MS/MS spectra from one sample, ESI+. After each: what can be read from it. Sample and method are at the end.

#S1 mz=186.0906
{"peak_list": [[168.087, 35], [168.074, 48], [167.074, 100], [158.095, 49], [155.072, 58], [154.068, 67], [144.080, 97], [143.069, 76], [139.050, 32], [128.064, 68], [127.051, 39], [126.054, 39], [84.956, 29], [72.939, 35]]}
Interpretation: Ion formula probably C12H12NO+. May be an in-source fragment. Much of the strong signal is not assigned to this ion. Retention 355 s.

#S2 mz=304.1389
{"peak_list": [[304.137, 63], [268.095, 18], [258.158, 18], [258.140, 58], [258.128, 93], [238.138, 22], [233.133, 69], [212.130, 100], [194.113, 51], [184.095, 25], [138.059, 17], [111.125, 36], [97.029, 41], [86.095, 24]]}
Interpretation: Fragments with one fitting formula: 97.029 C5H5O2+. No confident formula. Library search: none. Retention 355 s.

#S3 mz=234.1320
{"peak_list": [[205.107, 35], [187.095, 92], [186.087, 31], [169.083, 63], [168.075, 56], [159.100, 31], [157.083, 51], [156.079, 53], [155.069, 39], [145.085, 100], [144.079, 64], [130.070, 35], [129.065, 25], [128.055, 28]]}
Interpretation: Ion formula C13H17N2O2+; adduct and structure open. The selected precursor is its M+1 isotope peak. Retention 355 s.

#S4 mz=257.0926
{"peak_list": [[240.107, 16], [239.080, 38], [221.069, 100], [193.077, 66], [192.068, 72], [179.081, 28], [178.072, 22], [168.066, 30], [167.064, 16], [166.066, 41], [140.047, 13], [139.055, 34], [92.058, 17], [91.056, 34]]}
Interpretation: Likely formula C14H12N2O3 ([M+H]+, ion C14H13N2O3+). Retention 358 s.
Fragment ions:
- 139.055: C11H7+ (C3H6N2O3 lost)
- 140.047: C7H8O3+•
- 166.066: C12H8N+ (C2H5NO3 lost)
- 168.066: C8H10NO3+ (C6H3N lost)
- 192.068: C13H8N2+•
- 193.077: C13H9N2+ (CH2O2 + H2O lost)
- 239.080: C14H11N2O2+ (H2O lost)

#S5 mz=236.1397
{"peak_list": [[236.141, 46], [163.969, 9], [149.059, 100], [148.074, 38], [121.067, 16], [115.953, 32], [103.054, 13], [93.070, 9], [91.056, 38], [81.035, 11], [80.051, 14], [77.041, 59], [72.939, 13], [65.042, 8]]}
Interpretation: Fragments with one fitting formula: 103.054 C8H7+, 93.070 C7H9+, 80.051 C5H6N+. No confident formula. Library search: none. Retention 358 s.

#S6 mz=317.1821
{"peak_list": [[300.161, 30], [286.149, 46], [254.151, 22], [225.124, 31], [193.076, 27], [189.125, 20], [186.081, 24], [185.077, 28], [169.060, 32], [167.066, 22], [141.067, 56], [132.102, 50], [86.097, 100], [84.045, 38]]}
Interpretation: Ion formula probably C13H25N4O5+. Retention 359 s.
Ranked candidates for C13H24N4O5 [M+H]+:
- Gln-Gly-Leu, CC(C)CC(NC(=O)CNC(=O)C(N)CCC(N)=O)C(=O)O: 0.13
- Ala-Asn-Ile, CCC(C)C(NC(=O)C(CC(N)=O)NC(=O)C(C)N)C(=O)O: 0.09
- Gly-Gln-Leu, CC(C)CC(NC(=O)C(CCC(N)=O)NC(=O)CN)C(=O)O: 0.06
- something else: 0.72
Fragment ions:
- 84.045: C4H6NO+
- 86.097: C5H12N+
- 132.102: C6H14NO2+ (C7H11N3O3 lost)
- 141.067: C6H9N2O2+ (C7H16N2O3 lost)
- 167.066: C4H11N2O5+ (C9H14N2 lost)
- 169.060: C7H9N2O3+ (C6H16N2O2 lost)
- 189.125: C8H17N2O3+ (C5H8N2O2 lost)
- 225.124: C11H17N2O3+ (C2H8N2O2 lost)
- 254.151: C12H20N3O3+ (CH5NO2 lost)

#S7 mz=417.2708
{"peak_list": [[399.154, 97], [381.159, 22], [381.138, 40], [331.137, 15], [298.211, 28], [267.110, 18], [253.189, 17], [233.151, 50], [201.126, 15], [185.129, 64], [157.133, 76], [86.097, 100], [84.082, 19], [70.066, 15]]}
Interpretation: Fragments with one fitting formula: 86.097 C5H12N+, 70.066 C4H8N+. No confident formula. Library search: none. Retention 359 s.

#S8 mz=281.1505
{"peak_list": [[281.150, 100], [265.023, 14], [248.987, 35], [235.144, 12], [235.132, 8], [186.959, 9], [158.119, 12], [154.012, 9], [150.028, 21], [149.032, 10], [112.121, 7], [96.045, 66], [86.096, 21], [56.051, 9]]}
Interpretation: Ion formula probably C14H21N2O4+. A better scan would help confirm this. Retention 358 s.

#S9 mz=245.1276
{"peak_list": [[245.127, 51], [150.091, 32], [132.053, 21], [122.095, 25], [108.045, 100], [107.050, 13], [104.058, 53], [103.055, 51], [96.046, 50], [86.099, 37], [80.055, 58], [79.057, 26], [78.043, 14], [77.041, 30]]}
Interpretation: Ion formula probably C14H17N2O2+. Retention 356 s.
Fragment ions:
- 103.055: C8H7+ (C6H10N2O2 lost)
- 107.050: C7H7O+ (C7H10N2O lost)
- 108.045: C6H6NO+ (C8H11NO lost)
- 122.095: C8H12N+ (C6H5NO2 lost)
- 150.091: C9H12NO+ (C5H5NO lost)
- 245.127: C14H17N2O2+ (precursor)

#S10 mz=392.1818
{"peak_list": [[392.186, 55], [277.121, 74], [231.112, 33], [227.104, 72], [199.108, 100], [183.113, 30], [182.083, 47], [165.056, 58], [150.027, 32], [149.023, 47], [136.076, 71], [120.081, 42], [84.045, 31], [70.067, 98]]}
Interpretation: Fragments with one fitting formula: 120.081 C8H10N+, 84.045 C4H6NO+. No confident formula. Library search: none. Retention 357 s.

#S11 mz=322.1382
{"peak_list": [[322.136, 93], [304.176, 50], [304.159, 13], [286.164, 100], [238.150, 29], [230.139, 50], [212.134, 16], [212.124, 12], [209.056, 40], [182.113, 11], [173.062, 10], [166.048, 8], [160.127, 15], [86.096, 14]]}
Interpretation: Ion formula C13H21N3NaO5+; adduct and structure open. This ion alone may not settle the call. Retention 358 s.

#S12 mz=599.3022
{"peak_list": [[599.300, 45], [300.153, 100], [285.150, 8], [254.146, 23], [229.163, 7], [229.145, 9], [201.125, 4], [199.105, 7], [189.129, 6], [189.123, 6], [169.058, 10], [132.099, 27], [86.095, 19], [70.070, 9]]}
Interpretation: Likely formula C13H21N3O5 ([2M+H]+, ion C26H43N6O10+). This ion alone may not settle the call. Retention 359 s.
Fragment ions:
- 189.123: C8H17N2O3+
- 199.105: C4H15N4O5+
- 201.125: C9H17N2O3+
- 254.146: C7H20N5O5+
- 599.300: C26H43N6O10+ (precursor)

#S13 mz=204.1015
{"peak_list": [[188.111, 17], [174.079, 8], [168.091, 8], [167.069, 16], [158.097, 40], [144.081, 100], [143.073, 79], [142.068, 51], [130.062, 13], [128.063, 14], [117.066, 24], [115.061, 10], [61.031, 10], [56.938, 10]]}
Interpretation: Likely formula C12H13NO2 ([M+H]+, ion C12H14NO2+). Retention 355 s.
Fragment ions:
- 128.063: C10H8+•
- 143.073: C10H9N+•
- 144.081: C10H10N+ (C2H4O2 lost)
- 158.097: C11H12N+ (CH2O2 lost)

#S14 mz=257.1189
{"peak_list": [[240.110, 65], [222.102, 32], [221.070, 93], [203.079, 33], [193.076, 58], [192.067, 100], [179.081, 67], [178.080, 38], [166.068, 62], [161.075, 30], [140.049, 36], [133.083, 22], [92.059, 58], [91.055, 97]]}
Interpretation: Fragments with one fitting formula: 91.055 C7H7+. No confident formula. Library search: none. Retention 355 s.

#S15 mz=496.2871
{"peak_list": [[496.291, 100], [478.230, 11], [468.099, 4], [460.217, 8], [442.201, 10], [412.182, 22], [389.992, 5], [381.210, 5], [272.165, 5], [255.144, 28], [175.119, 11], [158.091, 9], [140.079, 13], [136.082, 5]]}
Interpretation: No confident formula. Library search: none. Retention 357 s.

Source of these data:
Source given for the study: vinegar
MS platform: Agilent 5977B,  TripleTOF5600
Run details: material: commercial vinegar
Dataset: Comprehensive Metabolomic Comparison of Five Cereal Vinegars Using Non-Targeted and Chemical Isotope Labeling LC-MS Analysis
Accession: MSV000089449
